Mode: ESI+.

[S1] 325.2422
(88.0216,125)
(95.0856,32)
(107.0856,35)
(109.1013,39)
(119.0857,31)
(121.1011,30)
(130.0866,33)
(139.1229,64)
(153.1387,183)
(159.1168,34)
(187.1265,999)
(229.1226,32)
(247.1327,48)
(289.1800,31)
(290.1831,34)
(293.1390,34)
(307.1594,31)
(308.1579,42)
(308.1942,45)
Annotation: Small ions: 153.1387 C9H17N2+, 139.1229 C8H15N2+. Formula candidates: C17H33N4S+, score 0.38. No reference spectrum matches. Eluted at 7.6 min.

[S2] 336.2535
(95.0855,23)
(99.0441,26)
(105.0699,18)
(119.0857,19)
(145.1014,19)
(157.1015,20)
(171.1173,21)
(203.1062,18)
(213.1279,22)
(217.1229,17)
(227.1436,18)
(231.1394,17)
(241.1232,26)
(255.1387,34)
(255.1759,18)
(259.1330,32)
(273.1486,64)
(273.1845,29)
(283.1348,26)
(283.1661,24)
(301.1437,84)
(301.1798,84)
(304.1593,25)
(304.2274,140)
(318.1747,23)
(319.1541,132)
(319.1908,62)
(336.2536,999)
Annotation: Tentative composition C20H34NO3+. Eluted at 7.7 min.

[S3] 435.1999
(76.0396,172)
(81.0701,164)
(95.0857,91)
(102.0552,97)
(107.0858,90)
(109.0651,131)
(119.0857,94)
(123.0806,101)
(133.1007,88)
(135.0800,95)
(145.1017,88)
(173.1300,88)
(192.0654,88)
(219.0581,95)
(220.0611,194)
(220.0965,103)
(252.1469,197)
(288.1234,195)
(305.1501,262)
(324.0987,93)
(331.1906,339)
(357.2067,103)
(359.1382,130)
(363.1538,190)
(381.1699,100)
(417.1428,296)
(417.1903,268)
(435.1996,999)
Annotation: Mass differences fit H2O to 417.1903. Small ions: 145.1017 C11H13+, 123.0806 C8H11O+, 119.0857 C9H11+, 109.0651 C7H9O+, 107.0858 C8H11+, 102.0552 C4H8NO2+, 95.0857 C7H11+, 81.0701 C6H9+, 76.0396 C2H6NO2+. Formula: undetermined. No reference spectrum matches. Eluted at 7.7 min.

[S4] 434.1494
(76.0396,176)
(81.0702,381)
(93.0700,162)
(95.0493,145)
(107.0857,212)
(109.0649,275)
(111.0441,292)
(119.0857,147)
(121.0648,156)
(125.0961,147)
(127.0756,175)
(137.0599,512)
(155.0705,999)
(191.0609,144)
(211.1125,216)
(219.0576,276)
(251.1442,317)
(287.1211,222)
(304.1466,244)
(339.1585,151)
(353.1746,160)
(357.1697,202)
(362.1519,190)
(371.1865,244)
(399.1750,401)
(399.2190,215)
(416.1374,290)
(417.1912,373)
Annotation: Small ions: 155.0705 C8H11O3+, 137.0599 C8H9O2+, 127.0756 C7H11O2+, 125.0961 C8H13O+, 121.0648 C8H9O+, 119.0857 C9H11+, 111.0441 C6H7O2+, 109.0649 C7H9O+, 107.0857 C8H11+, 95.0493 C6H7O+, 93.0700 C7H9+, 81.0702 C6H9+, 76.0396 C2H6NO2+. Formula: undetermined. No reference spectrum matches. Eluted at 7.7 min.

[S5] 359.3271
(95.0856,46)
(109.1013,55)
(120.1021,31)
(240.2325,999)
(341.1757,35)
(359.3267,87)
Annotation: [M]+ of C20H43N2O3; a weak lead is CCCCCCCCCCCC(=O)NCCC[N+](C)(C)CC(O)CO or something close to it. Class: Fatty Acyls. Confidence 0.53. Eluted at 7.7 min.
Possible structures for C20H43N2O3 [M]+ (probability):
  CCCCCCCCCCCC(=O)NCCC[N+](C)(C)CC(O)CO: 53%
  not listed: 47%
Fragment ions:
  359.3267: C20H43N2O3+ (precursor)
  240.2325: C15H30NO+
  109.1013: C8H13+
  95.0856: C7H11+

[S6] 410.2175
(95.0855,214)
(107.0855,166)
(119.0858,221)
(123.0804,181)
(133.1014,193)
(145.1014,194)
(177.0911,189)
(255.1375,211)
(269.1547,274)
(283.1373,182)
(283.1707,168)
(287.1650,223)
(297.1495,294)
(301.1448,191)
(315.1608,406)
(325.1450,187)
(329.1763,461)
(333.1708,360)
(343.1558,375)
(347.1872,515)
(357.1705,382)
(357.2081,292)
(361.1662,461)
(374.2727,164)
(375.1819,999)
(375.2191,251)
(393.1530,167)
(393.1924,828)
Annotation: C21H32NO7+; most likely C21H28O7 as [M+NH4]+. No structure assigned. Confidence 0.94. Eluted at 7.8 min.
Fragment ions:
  393.1924: C21H29O7+ (NH3 lost)
  357.1705: C21H25O5+ (2 H2O + NH3 lost)
  333.1708: C19H25O5+ (C2H7NO2 lost)
  297.1495: C19H21O3+
  287.1650: C18H23O3+
  269.1547: C18H21O2+
  177.0911: C11H13O2+
  145.1014: C11H13+
  133.1014: C10H13+
  123.0804: C8H11O+
  119.0858: C9H11+
  107.0855: C8H11+
  95.0855: C7H11+

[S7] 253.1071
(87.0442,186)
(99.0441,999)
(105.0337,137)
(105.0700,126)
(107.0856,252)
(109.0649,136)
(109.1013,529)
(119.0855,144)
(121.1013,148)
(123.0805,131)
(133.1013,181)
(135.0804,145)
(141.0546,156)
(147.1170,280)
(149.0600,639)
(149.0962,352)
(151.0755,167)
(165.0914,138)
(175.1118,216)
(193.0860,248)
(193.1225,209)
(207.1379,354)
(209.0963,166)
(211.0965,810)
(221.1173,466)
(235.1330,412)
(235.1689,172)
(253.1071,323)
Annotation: The ion is C13H17O5+. This scan alone may not settle the call. Confidence 0.96. Eluted at 7.8 min.
Fragment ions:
  253.1071: C13H17O5+ (precursor)
  211.0965: C11H15O4+ (C2H2O lost)
  193.0860: C11H13O3+ (C2H4O2 lost)
  175.1118: C12H15O+ (CH2O4 lost)
  165.0914: C10H13O2+ (C3H4O3 lost)
  151.0755: C9H11O2+
  149.0962: C10H13O+
  149.0600: C9H9O2+
  147.1170: C11H15+
  141.0546: C7H9O3+
  135.0804: C9H11O+
  133.1013: C10H13+
  123.0805: C8H11O+
  121.1013: C9H13+
  119.0855: C9H11+
  109.1013: C8H13+
  109.0649: C7H9O+
  107.0856: C8H11+
  105.0700: C8H9+
  105.0337: C7H5O+
  99.0441: C5H7O2+
  87.0442: C4H7O2+

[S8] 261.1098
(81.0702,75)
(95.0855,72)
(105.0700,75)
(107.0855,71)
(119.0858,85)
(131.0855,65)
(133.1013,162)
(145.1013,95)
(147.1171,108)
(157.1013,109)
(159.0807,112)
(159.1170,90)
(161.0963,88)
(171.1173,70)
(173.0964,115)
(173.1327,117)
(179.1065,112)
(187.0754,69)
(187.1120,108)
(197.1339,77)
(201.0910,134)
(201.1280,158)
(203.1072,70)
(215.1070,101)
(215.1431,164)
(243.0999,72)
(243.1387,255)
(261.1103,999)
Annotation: C13H18NaO4+; most likely C13H18O4 as [M+Na]+. No structure assigned. Confidence 0.89. Eluted at 7.9 min.
Fragment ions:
  261.1103: C13H18NaO4+ (precursor)
  243.0999: C13H16NaO3+ (H2O lost)
  203.1072: C13H15O2+ (H3NaO2 lost)
  201.0910: C13H13O2+ (H5NaO2 lost)
  187.1120: C13H15O+ (H3NaO3 lost)
  187.0754: C12H11O2+ (CH7NaO2 lost)
  179.1065: C11H15O2+ (C2H3NaO2 lost)
  173.0964: C12H13O+ (CH5NaO3 lost)
  161.0963: C11H13O+
  159.1170: C12H15+
  159.0807: C11H11O+
  157.1013: C12H13+
  147.1171: C11H15+
  145.1013: C11H13+
  133.1013: C10H13+
  131.0855: C10H11+
  119.0858: C9H11+
  107.0855: C8H11+
  105.0700: C8H9+
  95.0855: C7H11+
  81.0702: C6H9+

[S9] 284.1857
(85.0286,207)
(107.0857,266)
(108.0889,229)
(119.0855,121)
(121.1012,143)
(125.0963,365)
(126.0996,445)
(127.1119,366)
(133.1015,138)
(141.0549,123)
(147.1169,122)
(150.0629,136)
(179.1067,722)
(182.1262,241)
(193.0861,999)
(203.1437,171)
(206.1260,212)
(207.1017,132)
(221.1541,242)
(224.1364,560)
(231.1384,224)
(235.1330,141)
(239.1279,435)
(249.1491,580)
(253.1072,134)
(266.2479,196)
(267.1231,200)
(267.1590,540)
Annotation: C15H26NO4+; most likely C15H22O4 as [M+NH4]+. No structure assigned. Confidence 0.96. Eluted at 7.9 min.
Fragment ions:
  267.1590: C15H23O4+ (NH3 lost)
  249.1491: C15H21O3+ (H2O + NH3 lost)
  239.1279: C13H19O4+ (C2H7N lost)
  235.1330: C14H19O3+ (CH7NO lost)
  231.1384: C15H19O2+ (2 H2O + NH3 lost)
  221.1541: C14H21O2+ (CH5NO2 lost)
  207.1017: C12H15O3+ (C3H11NO lost)
  203.1437: C14H19O+ (CH7NO3 lost)
  179.1067: C11H15O2+
  147.1169: C11H15+
  141.0549: C7H9O3+
  133.1015: C10H13+
  127.1119: C8H15O+
  125.0963: C8H13O+
  121.1012: C9H13+
  119.0855: C9H11+
  107.0857: C8H11+
  85.0286: C4H5O2+

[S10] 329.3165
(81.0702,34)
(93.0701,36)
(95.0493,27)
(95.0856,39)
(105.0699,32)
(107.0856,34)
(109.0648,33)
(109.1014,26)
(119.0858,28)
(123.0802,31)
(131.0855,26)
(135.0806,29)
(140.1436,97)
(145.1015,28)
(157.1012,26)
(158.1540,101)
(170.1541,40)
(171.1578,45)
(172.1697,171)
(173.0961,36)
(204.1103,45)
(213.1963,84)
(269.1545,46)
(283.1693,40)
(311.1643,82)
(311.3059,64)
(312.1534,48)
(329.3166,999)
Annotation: C19H41N2O2+; most likely C19H40N2O2 as [M+H]+. No structure assigned. Confidence 0.88. Eluted at 7.9 min.
Fragment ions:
  329.3166: C19H41N2O2+ (precursor)
  311.3059: C19H39N2O+ (H2O lost)
  213.1963: C12H25N2O+
  172.1697: C10H22NO+
  170.1541: C10H20NO+
  158.1540: C9H20NO+
  145.1015: C11H13+
  140.1436: C9H18N+
  135.0806: C9H11O+
  131.0855: C10H11+
  123.0802: C8H11O+
  119.0858: C9H11+
  109.1014: C8H13+
  109.0648: C7H9O+
  107.0856: C8H11+
  105.0699: C8H9+
  95.0856: C7H11+
  95.0493: C6H7O+
  93.0701: C7H9+
  81.0702: C6H9+

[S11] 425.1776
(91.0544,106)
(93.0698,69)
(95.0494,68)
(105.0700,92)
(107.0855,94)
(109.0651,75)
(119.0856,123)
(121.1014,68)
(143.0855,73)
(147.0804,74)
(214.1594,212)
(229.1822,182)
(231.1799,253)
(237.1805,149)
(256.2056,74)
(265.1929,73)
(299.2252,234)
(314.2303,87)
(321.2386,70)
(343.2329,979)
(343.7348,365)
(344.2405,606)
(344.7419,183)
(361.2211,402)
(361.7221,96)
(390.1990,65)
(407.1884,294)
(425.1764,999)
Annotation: Small ions: 143.0855 C11H11+, 121.1014 C9H13+, 119.0856 C9H11+, 109.0651 C7H9O+, 107.0855 C8H11+, 105.0700 C8H9+, 95.0494 C6H7O+, 93.0698 C7H9+, 91.0544 C7H7+. Formula: undetermined. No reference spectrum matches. Eluted at 7.9 min.

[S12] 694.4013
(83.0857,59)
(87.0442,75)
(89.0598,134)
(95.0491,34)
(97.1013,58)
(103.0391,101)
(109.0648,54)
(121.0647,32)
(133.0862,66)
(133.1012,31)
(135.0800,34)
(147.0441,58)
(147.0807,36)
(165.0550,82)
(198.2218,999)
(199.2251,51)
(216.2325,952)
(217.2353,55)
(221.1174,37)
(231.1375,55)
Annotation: Tentative composition C33H60NO14+. Confidence 0.52. Eluted at 8.0 min.
Fragment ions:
  231.1375: C15H19O2+
  216.2325: C13H30NO+
  198.2218: C13H28N+
  165.0550: C9H9O3+
  147.0441: C9H7O2+
  133.0862: C6H13O3+
  109.0648: C7H9O+
  103.0391: C4H7O3+
  97.1013: C7H13+
  89.0598: C4H9O2+
  87.0442: C4H7O2+
  83.0857: C6H11+

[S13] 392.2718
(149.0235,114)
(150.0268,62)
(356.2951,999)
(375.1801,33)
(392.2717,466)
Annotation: Mass differences fit HCl to 356.2951. Formula candidates: C24H39ClNO+, score 0.11. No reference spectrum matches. Eluted at 8.0 min.

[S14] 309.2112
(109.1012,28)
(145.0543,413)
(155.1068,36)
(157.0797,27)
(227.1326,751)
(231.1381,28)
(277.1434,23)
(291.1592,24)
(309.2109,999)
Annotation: Tentative composition C16H29N4S+. Confidence 0.68. Eluted at 8.0 min.
Possible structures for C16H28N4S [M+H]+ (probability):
  CN(C)c1nsc(N(C2CCCCC2)C2CCCCC2)n1 (in silico): 14%
  not listed: 86%
Fragment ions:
  309.2109: C16H29N4S+ (precursor)
  227.1326: C10H19N4S+ (C6H10 lost)
  145.0543: C4H9N4S+

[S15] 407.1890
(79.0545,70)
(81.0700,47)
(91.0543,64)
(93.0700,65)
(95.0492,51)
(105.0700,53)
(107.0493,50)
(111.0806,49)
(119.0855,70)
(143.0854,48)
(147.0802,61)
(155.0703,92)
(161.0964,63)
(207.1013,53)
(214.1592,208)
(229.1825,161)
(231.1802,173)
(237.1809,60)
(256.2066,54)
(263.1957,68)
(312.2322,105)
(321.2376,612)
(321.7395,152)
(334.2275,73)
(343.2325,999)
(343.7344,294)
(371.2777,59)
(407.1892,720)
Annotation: Small ions: 155.0703 C8H11O3+, 147.0802 C10H11O+, 119.0855 C9H11+, 107.0493 C7H7O+, 105.0700 C8H9+, 95.0492 C6H7O+, 93.0700 C7H9+, 91.0543 C7H7+, 79.0545 C6H7+. Formula: undetermined. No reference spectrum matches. Eluted at 8.0 min.

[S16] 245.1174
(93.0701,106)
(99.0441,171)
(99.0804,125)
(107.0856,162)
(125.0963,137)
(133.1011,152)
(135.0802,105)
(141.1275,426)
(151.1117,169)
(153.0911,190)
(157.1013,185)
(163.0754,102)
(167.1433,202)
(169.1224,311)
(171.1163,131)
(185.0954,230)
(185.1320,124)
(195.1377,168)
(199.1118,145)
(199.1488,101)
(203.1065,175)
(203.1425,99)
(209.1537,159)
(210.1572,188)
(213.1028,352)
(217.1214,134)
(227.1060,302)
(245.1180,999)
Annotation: The ion is C15H17O3+. Confidence 1.00. Eluted at 8.1 min.
Fragment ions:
  245.1180: C15H17O3+ (precursor)
  227.1060: C15H15O2+ (H2O lost)
  203.1065: C13H15O2+ (C2H2O lost)
  199.1118: C14H15O+ (CH2O2 lost)
  185.0954: C13H13O+ (C2H4O2 lost)
  171.1163: C13H15+ (C2H2O3 lost)
  163.0754: C10H11O2+ (C5H6O lost)
  157.1013: C12H13+ (C3H4O3 lost)
  153.0911: C9H13O2+ (C6H4O lost)
  135.0802: C9H11O+
  133.1011: C10H13+
  125.0963: C8H13O+
  107.0856: C8H11+
  99.0804: C6H11O+
  99.0441: C5H7O2+
  93.0701: C7H9+

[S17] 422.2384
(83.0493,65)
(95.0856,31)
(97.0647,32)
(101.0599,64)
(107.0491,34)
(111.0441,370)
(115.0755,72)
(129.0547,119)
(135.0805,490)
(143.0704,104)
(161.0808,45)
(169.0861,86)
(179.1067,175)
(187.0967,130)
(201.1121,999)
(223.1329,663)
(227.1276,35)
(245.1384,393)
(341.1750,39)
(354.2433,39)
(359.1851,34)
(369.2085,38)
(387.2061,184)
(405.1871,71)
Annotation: C19H36NO9+; most likely C19H32O9 as [M+NH4]+. No structure assigned. This scan alone may not settle the call. Confidence 0.89. Eluted at 8.1 min.
Fragment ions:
  245.1384: C12H21O5+
  223.1329: C13H19O3+
  201.1121: C10H17O4+
  187.0967: C9H15O4+
  179.1067: C11H15O2+
  169.0861: C9H13O3+
  161.0808: C7H13O4+
  143.0704: C7H11O3+
  135.0805: C9H11O+
  129.0547: C6H9O3+
  115.0755: C6H11O2+
  111.0441: C6H7O2+
  101.0599: C5H9O2+
  83.0493: C5H7O+

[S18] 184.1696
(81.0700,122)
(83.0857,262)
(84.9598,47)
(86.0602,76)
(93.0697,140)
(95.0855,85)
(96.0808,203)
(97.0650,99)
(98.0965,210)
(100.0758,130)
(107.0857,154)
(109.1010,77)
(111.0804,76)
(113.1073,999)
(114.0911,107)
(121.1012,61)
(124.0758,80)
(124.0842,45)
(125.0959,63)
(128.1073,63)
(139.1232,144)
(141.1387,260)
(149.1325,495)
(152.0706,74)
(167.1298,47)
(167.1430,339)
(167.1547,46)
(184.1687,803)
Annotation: The ion is C11H22NO+. Confidence 1.00. Eluted at 8.2 min.
Possible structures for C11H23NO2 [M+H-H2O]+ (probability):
  3-hydroxyundecanamide, CCCCCCCCC(O)CC(N)=O: 5%
  not listed: 95%
Fragment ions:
  184.1687: C11H22NO+ (precursor)
  167.1430: C11H19O+ (NH3 lost)
  149.1325: C11H17+ (H2O + NH3 lost)
  128.1073: C7H14NO+ (C4H8 lost)
  125.0959: C8H13O+ (C3H9N lost)
  121.1012: C9H13+ (C2H9NO lost)
  114.0911: C6H12NO+ (C5H10 lost)
  111.0804: C7H11O+ (C4H11N lost)
  109.1010: C8H13+ (C3H9NO lost)
  107.0857: C8H11+ (C3H11NO lost)
  100.0758: C5H10NO+ (C6H12 lost)
  98.0965: C6H12N+ (C5H10O lost)
  97.0650: C6H9O+ (C5H13N lost)
  96.0808: C6H10N+ (C5H12O lost)
  95.0855: C7H11+ (C4H11NO lost)
  93.0697: C7H9+ (C4H13NO lost)
  86.0602: C4H8NO+ (C7H14 lost)
  83.0857: C6H11+
  81.0700: C6H9+

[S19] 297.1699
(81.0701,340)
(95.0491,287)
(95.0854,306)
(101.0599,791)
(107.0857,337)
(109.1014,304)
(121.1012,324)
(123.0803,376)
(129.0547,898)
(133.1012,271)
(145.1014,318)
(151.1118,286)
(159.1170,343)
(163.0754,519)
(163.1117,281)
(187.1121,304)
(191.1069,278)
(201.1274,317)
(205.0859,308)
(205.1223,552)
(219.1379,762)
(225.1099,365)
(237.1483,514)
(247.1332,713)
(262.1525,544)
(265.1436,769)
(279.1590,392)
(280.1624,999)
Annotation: The ion is C16H25O5+. Confidence 0.94. Eluted at 8.2 min.
Fragment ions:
  279.1590: C16H23O4+ (H2O lost)
  265.1436: C15H21O4+ (CH4O lost)
  247.1332: C15H19O3+ (CH6O2 lost)
  237.1483: C14H21O3+ (C2H4O2 lost)
  219.1379: C14H19O2+ (C2H6O3 lost)
  205.1223: C13H17O2+ (C3H8O3 lost)
  201.1274: C14H17O+ (C2H8O4 lost)
  191.1069: C12H15O2+
  187.1121: C13H15O+
  163.1117: C11H15O+
  163.0754: C10H11O2+
  159.1170: C12H15+
  151.1118: C10H15O+
  145.1014: C11H13+
  133.1012: C10H13+
  129.0547: C6H9O3+
  123.0803: C8H11O+
  121.1012: C9H13+
  109.1014: C8H13+
  107.0857: C8H11+
  101.0599: C5H9O2+
  95.0854: C7H11+
  95.0491: C6H7O+
  81.0701: C6H9+

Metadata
Source given for the study: Ocean Environmental Samples
Mass spectrometer: Q Exactive
Method: Q Exactive LC-MS
Title: 220420 PlumesBlooms EnvMetabOrbi
